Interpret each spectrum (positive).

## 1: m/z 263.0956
150.0776  100.00
247.1076  97.75
122.0708  96.09 = C6H8N3+
84.0809  79.93 = C5H10N+
127.0865  74.12 = C6H11N2O+
219.1133  29.27
136.0758  29.08 = C8H10NO+
136.1126  19.71 = C9H14N+
87.0440  19.36
128.0899  17.10
70.0654  15.48 = C4H8N+
144.0482  15.39 = C6H10NOS+
238.0170  15.33
188.0306  14.50
63.0184  13.12
144.9954  13.11
76.0465  12.76
105.0127  12.76 = C2H5N2OS+
Call: Tentative composition C12H15N4OS+. This ion alone may not settle the call. Eluted at 30 s.

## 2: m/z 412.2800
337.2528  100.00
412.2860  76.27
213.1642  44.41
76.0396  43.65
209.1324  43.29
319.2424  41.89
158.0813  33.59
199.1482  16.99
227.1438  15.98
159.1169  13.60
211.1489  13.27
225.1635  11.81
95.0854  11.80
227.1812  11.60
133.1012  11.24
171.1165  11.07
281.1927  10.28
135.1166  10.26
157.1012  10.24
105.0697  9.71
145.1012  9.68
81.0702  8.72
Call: Low-mass fragments fit 171.1165 C13H15+, 159.1169 C12H15+, 158.0813 C7H12NO3+, 157.1012 C12H13+, 145.1012 C11H13+, 135.1166 C10H15+, 133.1012 C10H13+, 105.0697 C8H9+, 95.0854 C7H11+, 81.0702 C6H9+, 76.0396 C2H6NO2+. Eluted at 239 s.

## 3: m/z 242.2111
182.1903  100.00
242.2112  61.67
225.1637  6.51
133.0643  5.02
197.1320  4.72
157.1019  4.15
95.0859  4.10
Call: Tentative formulas, best first: C14H28NO2+ (50% of fragment height). If right, neutral C14H27NO2, [M+H]+. Assuming C14H28NO2+: fragments: 182.1903 C12H24N+, 95.0859 C7H11+. Neutral losses: C2H4O2 to 182.1903. Eluted at 255 s.

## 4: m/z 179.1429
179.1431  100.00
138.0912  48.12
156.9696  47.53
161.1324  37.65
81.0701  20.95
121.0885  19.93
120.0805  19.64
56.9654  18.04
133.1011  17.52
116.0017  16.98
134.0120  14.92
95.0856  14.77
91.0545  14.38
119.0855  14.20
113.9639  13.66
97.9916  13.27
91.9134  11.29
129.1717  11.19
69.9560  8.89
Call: Neutral losses: H2O to 161.1324, C2H6O to 133.1011. Low-mass fragments fit 161.1324 C12H17+, 133.1011 C10H13+, 120.0805 C8H10N+, 119.0855 C9H11+, 95.0856 C7H11+, 91.0545 C7H7+, 81.0701 C6H9+. Eluted at 291 s.

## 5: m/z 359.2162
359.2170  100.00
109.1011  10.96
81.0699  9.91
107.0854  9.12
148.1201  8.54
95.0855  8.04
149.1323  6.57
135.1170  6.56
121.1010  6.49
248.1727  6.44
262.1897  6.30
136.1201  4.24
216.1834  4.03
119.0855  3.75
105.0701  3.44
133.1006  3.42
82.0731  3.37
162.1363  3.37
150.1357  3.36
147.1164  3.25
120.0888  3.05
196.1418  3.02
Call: Tentative formulas, best first: C17H31N2O6+ (88% of fragment height). Low-mass fragments fit 149.1323 C11H17+, 147.1164 C11H15+, 135.1170 C10H15+, 133.1006 C10H13+, 121.1010 C9H13+, 119.0855 C9H11+, 109.1011 C8H13+, 107.0854 C8H11+, 105.0701 C8H9+, 95.0855 C7H11+, 81.0699 C6H9+. Eluted at 320 s.

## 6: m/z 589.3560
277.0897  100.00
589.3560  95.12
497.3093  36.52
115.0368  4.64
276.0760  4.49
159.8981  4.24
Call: Tentative formulas, best first: C28H54NaO11+ (83% of fragment height). Eluted at 346 s.

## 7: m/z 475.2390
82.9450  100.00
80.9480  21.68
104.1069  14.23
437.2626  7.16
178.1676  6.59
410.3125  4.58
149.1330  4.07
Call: Tentative composition C20H35N4O9+. This spectrum alone may not be enough to confirm it. Some main peaks are unassigned, so the spectrum may be mixed. Eluted at 346 s.

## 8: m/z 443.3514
142.9385  100.00
425.3412  86.99 = C29H45O2+
159.1171  53.89 = C12H15+
81.0700  30.64 = C6H9+
145.1012  29.56 = C11H13+
165.0911  29.21 = C10H13O2+
97.0650  28.10 = C6H9O+
161.1327  27.42 = C12H17+
109.1014  24.67 = C8H13+
173.1328  23.82 = C13H17+
147.1166  23.44 = C11H15+
105.0697  21.26 = C8H9+
107.0856  19.65 = C8H11+
121.1008  19.63 = C9H13+
119.0854  19.48 = C9H11+
189.1641  18.70 = C14H21+
135.1168  16.73 = C10H15+
357.6518  15.53
175.1485  15.38 = C13H19+
149.1328  14.75 = C11H17+
199.1481  14.39 = C15H19+
133.0997  14.35
Call: Composition C29H47O3+; not identified further. Eluted at 387 s.
Chance of each structure for C29H46O3 [M+H]+: CCOC(=O)C(C)=CCCC(C)C1CCC2C3CC=C4CC(O)CCC4(C)C3CCC12C: 0.06; CC(=O)OC1CCC2(C)C(CCC3C2CCC2(C)C(C(C)C=CC(=O)C(C)C)CCC32)C1: 0.05; 4beta-methylzymosterol-4alpha-carboxylate, CC(C)=CCCC(C)C1CCC2C3=C(CCC21C)C1(C)CCC(O)C(C)(C(=O)O)C1CC3: 0.03; none of these: 0.86

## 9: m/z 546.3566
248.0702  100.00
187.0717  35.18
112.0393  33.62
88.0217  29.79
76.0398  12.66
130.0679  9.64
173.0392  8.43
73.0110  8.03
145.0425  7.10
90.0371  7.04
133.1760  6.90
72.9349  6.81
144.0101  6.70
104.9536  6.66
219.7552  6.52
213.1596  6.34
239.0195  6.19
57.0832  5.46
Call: Low-mass fragments fit 112.0393 C5H6NO2+, 76.0398 C2H6NO2+. Eluted at 392 s.

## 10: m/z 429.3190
429.3201  100.00 = C22H46NaO6+ precursor
115.0365  48.49 = C3H8NaO3+
151.0756  26.59 = C9H11O2+
177.0911  21.04
191.1064  19.23
205.1214  9.25
209.0635  5.83
309.1263  5.02
172.0639  5.00
Call: Composition C22H46NaO6+; not identified further. This scan alone may not settle the call. Eluted at 405 s.

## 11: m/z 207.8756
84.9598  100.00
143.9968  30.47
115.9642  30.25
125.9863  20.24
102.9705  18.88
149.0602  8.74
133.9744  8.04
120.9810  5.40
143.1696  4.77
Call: Likely inorganic or metal-containing ion. Eluted at 725 s.

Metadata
Organism: Mus musculus
MS platform: Q Exactive
Latitude and longitude as deposited: 40.10 N, 107.25 W
Material: feces
Setting: chronic disruption of rhythms
Time: day 62
Method: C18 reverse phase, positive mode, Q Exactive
Social defeat: SHC
Strain: C57BL/6N
Treatment: vehicle (borate-buffered saline)
Project: ONR Primary - Stool
Repository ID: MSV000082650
